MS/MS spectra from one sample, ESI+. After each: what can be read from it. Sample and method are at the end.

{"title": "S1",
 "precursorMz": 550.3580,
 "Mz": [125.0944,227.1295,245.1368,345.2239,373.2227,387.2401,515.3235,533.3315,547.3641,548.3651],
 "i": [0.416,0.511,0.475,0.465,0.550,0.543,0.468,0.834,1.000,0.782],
 "annotation": ["","C15H17NO+•","C12H21O5+","","C19H33O7+","C20H35O7+","C27H47O9+ loss of H2O + NH3","C27H49O10+ loss of NH3","",""]}
Result: Ion formula probably C27H52NO10+. This ion alone may not settle the call. (p = 0.77). tR 306 s.

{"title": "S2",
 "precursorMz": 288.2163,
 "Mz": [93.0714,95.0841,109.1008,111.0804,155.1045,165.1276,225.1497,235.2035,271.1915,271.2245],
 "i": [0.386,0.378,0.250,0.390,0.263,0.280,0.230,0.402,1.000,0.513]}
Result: Ion formula C15H30NO4+; adduct and structure open. tR 277 s.

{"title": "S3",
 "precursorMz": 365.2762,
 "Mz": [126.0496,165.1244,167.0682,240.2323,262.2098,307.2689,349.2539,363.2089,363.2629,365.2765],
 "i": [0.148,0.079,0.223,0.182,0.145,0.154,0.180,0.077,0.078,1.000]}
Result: [M+Na]+ of C19H38N2O3; a weak lead is Lauramidopropyl betaine, CCCCCCCCCCCC(=O)NCCC[N+](C)(C)CC(=O)[O-] or something close to it. tR 291 s.

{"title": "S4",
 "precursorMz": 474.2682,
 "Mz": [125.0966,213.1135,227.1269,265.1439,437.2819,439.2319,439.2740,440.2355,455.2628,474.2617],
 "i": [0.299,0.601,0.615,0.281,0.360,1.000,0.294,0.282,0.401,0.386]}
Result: Precursor loses H2O + NH3 to 439.2319. By mass alone: 125.0966 C8H13O+. Candidate ion formulas, none certain: C27H40NO4S+ (score 0.10, explains 77%). tR 284 s.

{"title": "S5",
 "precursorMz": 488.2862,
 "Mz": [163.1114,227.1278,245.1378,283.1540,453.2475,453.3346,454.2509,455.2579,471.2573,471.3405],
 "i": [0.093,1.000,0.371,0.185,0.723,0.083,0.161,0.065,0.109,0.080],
 "annotation": ["C11H15O+","C12H19O4+","C12H21O5+","C15H23O5+","C24H37O8+ loss of H2O + NH3","","","","C24H39O9+ loss of NH3",""]}
Result: Ion formula probably C24H42NO9+. (p = 0.65). tR 297 s.

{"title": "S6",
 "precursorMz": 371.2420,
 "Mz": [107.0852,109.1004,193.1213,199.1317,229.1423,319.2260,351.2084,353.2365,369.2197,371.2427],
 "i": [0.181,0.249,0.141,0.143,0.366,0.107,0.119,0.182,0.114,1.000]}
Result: Ion formula probably C20H35O6+. This scan alone may not settle the call. tR 278 s.

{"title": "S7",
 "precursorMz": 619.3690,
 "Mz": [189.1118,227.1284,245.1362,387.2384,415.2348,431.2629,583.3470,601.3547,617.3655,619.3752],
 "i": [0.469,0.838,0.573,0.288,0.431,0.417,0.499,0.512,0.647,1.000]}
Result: Precursor loses 2 H2O to 583.3470. tR 312 s.

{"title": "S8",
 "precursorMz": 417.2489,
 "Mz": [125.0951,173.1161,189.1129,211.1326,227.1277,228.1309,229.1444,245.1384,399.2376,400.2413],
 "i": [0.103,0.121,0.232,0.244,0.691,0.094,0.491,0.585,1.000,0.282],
 "annotation": ["C8H13O+","C9H17O3+","C9H17O4+","C12H19O3+","C12H19O4+","","C12H21O4+","C12H21O5+","C21H35O7+ loss of H2O",""]}
Result: Ion formula probably C21H37O8+. This ion alone may not settle the call. (p = 0.62). tR 288 s.

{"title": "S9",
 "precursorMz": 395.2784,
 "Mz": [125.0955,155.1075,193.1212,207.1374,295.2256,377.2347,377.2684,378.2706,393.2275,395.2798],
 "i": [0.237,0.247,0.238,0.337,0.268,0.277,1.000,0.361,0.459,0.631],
 "annotation": ["C8H13O+","C9H15O2+","C12H17O2+","C13H19O2+","C18H31O3+","","C23H37O4+ loss of H2O","","",""]}
Result: Ion formula probably C23H39O5+. (p = 0.83). tR 281 s.

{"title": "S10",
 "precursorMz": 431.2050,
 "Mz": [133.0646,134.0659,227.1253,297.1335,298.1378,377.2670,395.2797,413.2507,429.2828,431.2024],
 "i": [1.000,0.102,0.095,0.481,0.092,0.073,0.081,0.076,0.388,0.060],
 "annotation": ["C9H9O+","","","C15H21O6+","","","","","","C24H31O7+ precursor"]}
Result: Ion formula probably C24H31O7+. This scan alone may not settle the call. (p = 0.86). tR 309 s.

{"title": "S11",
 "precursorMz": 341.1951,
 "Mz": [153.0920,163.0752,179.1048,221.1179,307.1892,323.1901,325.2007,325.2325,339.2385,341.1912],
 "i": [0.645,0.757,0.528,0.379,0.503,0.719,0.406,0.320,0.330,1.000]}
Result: By mass alone: 153.0920 C9H13O2+. tR 274 s.

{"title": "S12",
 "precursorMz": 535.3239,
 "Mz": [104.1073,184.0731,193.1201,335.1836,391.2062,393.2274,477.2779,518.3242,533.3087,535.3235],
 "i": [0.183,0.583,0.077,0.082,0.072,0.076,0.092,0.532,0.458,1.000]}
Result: By mass alone: 104.1073 C5H14NO+. Commonly read as 104.1073 (choline), though other structures fit. tR 298 s.

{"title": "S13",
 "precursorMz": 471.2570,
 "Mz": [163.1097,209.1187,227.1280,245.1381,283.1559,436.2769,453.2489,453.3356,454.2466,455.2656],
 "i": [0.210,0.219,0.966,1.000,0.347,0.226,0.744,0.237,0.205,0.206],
 "annotation": ["","C12H17O3+","C12H19O4+","C12H21O5+","C15H23O5+","","C24H37O8+ loss of H2O","","",""]}
Result: Ion formula probably C24H39O9+. (p = 0.61). tR 294 s.

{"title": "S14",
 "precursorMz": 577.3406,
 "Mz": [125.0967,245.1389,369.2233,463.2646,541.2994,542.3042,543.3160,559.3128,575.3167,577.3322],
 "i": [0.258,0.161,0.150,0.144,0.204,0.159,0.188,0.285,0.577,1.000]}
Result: Precursor loses H2O + NH3 to 542.3042. By mass alone: 125.0967 C8H13O+. tR 303 s.

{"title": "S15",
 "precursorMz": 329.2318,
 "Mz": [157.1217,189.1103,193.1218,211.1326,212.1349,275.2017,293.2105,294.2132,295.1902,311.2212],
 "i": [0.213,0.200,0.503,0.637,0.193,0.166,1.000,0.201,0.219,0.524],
 "annotation": ["C9H17O2+","","","C12H19O3+","","C18H27O2+ loss of 3 H2O","C18H29O3+ loss of 2 H2O","","C17H27O4+ loss of CH6O","C18H31O4+ loss of H2O"]}
Result: C18H33O5+; most likely C18H32O5 as [M+H]+. No structure assigned. (p = 0.82). tR 277 s.

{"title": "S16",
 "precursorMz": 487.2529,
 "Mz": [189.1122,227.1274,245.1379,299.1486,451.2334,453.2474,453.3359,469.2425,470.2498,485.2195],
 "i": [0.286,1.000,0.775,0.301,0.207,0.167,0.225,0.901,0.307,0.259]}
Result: Precursor loses H2O to 469.2425, 2 H2O to 451.2334. Candidate ion formulas, none certain: C23H36N4NaO6+ (score 0.14, explains 72%); C25H35N4O6+ (score 0.10, explains 72%). tR 287 s.

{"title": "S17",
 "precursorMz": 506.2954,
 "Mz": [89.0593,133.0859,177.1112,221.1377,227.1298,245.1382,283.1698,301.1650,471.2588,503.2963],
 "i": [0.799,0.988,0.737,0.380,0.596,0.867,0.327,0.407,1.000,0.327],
 "annotation": ["C4H9O2+","C6H13O3+","C8H17O4+","C10H21O5+","C15H17NO+•","C12H21O5+","","C15H25O6+","C24H39O9+ loss of H2O + NH3",""]}
Result: Ion formula probably C24H44NO10+. This scan alone may not settle the call. (p = 0.79). tR 269 s.

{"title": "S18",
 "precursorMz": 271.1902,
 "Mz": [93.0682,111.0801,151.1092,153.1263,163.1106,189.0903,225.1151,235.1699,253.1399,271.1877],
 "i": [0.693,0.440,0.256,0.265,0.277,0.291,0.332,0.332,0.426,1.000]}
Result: Precursor loses 2 H2O to 235.1699. tR 269 s.

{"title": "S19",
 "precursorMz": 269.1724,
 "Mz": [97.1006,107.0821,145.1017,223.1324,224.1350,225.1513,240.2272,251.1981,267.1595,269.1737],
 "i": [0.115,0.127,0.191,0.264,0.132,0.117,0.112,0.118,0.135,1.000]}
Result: By mass alone: 97.1006 C7H13+. tR 296 s.

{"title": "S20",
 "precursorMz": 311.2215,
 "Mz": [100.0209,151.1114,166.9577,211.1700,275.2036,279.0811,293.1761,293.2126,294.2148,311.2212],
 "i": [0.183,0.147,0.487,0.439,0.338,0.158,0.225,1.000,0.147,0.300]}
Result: C18H31O4+; most likely C18H30O4 as [M+H]+. No structure assigned. tR 278 s.

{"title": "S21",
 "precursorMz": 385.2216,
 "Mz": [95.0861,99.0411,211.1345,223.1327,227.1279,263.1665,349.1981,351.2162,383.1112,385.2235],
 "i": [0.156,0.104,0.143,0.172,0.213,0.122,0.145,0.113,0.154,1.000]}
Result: Ion formula probably C20H33O7+. tR 271 s.

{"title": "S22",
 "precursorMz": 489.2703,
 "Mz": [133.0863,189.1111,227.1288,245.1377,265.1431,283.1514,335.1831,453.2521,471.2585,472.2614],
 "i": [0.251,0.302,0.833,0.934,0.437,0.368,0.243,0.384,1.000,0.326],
 "annotation": ["C6H13O3+","C9H17O4+","C12H19O4+","C12H21O5+","C15H21O4+","","","","C24H39O9+ loss of H2O",""]}
Result: Ion formula probably C24H41O10+. (p = 0.79). tR 268 s.

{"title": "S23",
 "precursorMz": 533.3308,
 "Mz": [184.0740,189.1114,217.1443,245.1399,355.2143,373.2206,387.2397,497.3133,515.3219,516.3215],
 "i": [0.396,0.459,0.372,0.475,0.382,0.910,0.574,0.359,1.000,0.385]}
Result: Precursor loses H2O to 515.3219. Candidate ion formulas, none certain: C28H45N4O6+ (score 0.11, explains 90%); C26H50N2O7P+ (score 0.10, explains 86%). tR 305 s.

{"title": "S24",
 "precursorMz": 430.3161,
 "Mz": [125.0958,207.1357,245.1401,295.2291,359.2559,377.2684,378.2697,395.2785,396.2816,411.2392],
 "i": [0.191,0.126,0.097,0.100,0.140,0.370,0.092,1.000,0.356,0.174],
 "annotation": ["C8H13O+","","C12H21O5+","C21H29N+•","C23H35O3+ loss of H9NO3","C23H37O4+ loss of 2 H2O + NH3","","C23H39O5+ loss of H2O + NH3","",""]}
Result: Ion formula probably C23H44NO6+. (p = 0.87). tR 282 s.

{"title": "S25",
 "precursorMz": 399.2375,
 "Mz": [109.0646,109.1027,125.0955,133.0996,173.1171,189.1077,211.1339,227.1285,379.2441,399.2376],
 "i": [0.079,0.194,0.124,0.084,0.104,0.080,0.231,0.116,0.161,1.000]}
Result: Ion formula probably C21H35O7+. tR 288 s.

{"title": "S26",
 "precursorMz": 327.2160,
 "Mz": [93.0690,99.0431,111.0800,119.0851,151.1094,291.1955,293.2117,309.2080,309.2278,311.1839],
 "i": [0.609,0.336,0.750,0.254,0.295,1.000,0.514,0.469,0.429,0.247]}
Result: Ion formula probably C18H31O5+. tR 302 s.

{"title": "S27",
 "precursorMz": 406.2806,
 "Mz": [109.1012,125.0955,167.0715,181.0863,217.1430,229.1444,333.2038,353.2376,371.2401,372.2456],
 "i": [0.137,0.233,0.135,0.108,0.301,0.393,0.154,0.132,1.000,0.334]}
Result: By mass alone: 109.1012 C8H13+. tR 280 s.

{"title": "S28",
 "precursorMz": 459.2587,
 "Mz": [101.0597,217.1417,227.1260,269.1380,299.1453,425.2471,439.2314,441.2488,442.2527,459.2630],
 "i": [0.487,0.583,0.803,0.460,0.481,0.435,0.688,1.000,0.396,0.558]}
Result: Precursor loses H2O to 441.2488. tR 277 s.

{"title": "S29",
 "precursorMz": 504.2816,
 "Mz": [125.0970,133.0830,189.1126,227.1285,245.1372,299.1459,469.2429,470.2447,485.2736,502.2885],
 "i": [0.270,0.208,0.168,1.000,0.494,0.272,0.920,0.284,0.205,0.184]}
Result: Precursor loses H2O + NH3 to 469.2429. By mass alone: 125.0970 C8H13O+. tR 285 s.

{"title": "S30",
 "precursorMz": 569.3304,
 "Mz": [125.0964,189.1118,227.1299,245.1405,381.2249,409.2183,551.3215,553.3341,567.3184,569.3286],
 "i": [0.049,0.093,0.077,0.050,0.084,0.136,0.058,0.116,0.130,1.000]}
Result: Ion formula C28H50NaO10+; adduct and structure open. This ion alone may not settle the call. tR 319 s.

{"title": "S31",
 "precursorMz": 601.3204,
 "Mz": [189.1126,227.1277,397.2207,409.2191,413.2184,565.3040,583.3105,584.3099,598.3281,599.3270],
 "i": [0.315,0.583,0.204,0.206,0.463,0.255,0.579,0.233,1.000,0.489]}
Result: Precursor loses H2O to 583.3105. tR 324 s.

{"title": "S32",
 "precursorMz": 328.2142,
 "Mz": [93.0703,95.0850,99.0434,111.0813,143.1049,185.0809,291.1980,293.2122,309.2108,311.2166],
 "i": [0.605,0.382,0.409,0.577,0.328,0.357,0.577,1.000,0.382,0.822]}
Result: Ion formula probably C17H30NO5+. This scan alone may not settle the call. tR 303 s.

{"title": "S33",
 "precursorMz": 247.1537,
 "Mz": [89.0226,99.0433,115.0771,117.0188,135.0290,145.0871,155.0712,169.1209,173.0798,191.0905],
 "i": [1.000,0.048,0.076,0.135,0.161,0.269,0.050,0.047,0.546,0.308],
 "annotation": ["C3H5O3+","C5H7O2+","","C4H5O4+","C4H7O5+","C7H13O3+","","C10H17O2+ loss of C2H6O3","C8H13O4+ loss of C4H10O","C8H15O5+ loss of C4H8"]}
Result: [M+H]+ of C12H22O5, probably dibutyl (s)-malate, CCCCOC(=O)CC(O)C(=O)OCCCC. (p = 0.72). tR 299 s.
Structure candidates for C12H22O5 [M+H]+, most likely first: dibutyl (s)-malate, CCCCOC(=O)CC(O)C(=O)OCCCC (0.72); something else (0.28)

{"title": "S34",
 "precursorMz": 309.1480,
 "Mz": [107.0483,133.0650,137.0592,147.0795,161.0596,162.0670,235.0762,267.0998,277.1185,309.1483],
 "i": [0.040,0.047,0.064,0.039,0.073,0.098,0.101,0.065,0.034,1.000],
 "annotation": ["C7H7O+","C9H9O+","C8H9O2+","C10H11O+","C10H9O2+","C10H10O2+•","C16H11O2+ loss of C4H10O","C17H15O3+ loss of C3H6","","C20H21O3+ precursor"]}
Result: Ion formula probably C20H21O3+. (p = 0.81). tR 298 s.

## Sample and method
Organism listed for the study: Homo sapiens
Mass spectrometer: maXis
Preparation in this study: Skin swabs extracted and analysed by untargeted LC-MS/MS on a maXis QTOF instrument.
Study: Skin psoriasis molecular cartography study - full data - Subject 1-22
